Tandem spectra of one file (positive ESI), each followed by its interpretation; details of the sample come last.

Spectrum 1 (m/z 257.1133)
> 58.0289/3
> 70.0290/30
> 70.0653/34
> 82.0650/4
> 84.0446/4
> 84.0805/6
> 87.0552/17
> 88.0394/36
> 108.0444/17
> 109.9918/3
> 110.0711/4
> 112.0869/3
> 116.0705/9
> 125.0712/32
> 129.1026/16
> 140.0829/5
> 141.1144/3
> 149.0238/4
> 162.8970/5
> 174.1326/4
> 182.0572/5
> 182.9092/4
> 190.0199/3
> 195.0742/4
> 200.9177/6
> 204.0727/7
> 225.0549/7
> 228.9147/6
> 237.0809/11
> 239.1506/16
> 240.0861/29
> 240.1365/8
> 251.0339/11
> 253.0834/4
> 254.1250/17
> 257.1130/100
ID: Tentative composition C11H17N2O5+. The spectrum may be mixed. Eluted at 2.4 min. Collision energy 32.
Peak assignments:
  257.1130 = C11H17N2O5+ (precursor)
  240.0861 = C11H14NO5+ loss of NH3
  182.0572 = C9H10O4+•
  149.0238 = C8H5O3+
  129.1026 = C6H13N2O+
  125.0712 = C6H9N2O+
  116.0705 = C5H10NO2+
  108.0444 = C6H6NO+
  88.0394 = C3H6NO2+
  87.0552 = C3H7N2O+
  84.0805 = C5H10N+
  84.0446 = C4H6NO+
  82.0650 = C5H8N+
  70.0653 = C4H8N+
  70.0290 = C3H4NO+
  58.0289 = C2H4NO+

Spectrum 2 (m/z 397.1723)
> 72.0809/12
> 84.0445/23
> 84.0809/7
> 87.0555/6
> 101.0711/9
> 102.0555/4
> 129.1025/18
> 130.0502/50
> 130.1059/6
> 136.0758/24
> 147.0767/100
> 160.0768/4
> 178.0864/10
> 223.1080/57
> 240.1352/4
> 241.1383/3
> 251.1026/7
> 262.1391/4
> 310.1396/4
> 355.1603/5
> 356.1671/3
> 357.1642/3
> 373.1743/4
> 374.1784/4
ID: [M+H]+ of C17H24N4O7; probably Ser-Tyr-Gln, NC(=O)CCC(NC(=O)C(Cc1ccc(O)cc1)NC(=O)C(N)CO)C(=O)O or a near isomer. The spectrum may be mixed. Eluted at 2.4 min. Collision energy 32.
Possible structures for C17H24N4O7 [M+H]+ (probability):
  Ser-Tyr-Gln, NC(=O)CCC(NC(=O)C(Cc1ccc(O)cc1)NC(=O)C(N)CO)C(=O)O, p=0.71
  other, p=0.29
Peak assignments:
  355.1603 = C15H23N4O6+ loss of C2H2O
  310.1396 = C14H20N3O5+ loss of C3H5NO2
  251.1026 = C12H15N2O4+
  240.1352 = C11H18N3O3+
  223.1080 = C11H15N2O3+
  178.0864 = C10H12NO2+
  160.0768 = C10H10NO+
  147.0767 = C5H11N2O3+
  136.0758 = C8H10NO+
  130.0502 = C5H8NO3+
  129.1025 = C6H13N2O+
  102.0555 = C4H8NO2+
  101.0711 = C4H9N2O+
  87.0555 = C3H7N2O+
  84.0809 = C5H10N+
  84.0445 = C4H6NO+
  72.0809 = C4H10N+

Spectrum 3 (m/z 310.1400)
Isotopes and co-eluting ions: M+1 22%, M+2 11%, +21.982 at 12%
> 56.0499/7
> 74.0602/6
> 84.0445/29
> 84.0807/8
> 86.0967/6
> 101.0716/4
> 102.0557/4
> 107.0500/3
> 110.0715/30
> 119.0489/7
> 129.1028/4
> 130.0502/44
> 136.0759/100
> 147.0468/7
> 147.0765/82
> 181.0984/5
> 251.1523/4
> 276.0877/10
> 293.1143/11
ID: [M+H]+ of C14H19N3O5; probably tyrosylglutamine, NC(=O)CCC(NC(=O)C(N)Cc1ccc(O)cc1)C(=O)O or a near isomer. Eluted at 2.4 min. Collision energy 32.
Possible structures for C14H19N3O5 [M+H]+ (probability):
  tyrosylglutamine, NC(=O)CCC(NC(=O)C(N)Cc1ccc(O)cc1)C(=O)O, p=0.75
  other, p=0.25
Peak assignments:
  293.1143 = C14H17N2O5+ loss of NH3
  147.0765 = C5H11N2O3+
  136.0759 = C8H10NO+
  130.0502 = C5H8NO3+
  129.1028 = C6H13N2O+
  119.0489 = C8H7O+
  110.0715 = C5H8N3+
  101.0716 = C4H9N2O+
  86.0967 = C5H12N+
  84.0807 = C5H10N+
  84.0445 = C4H6NO+
  74.0602 = C3H8NO+
  56.0499 = C3H6N+

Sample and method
Source: Homo sapiens
MS platform: Thermo Q Exactive HF-X Orbitrap
Study design: Pilot study testing the feasibility of untargeted metabolomics on human seminal plasma from a cohort on environmental effects on sperm and development. Samples are grouped by semen quality and live birth outcome, alongside NIST plasma reference material and pooled QC samples.
Run details: material: seminal plasma; clinical group: low semen quality; birth outcome: Live birth; seminal quality: LSQ
Project: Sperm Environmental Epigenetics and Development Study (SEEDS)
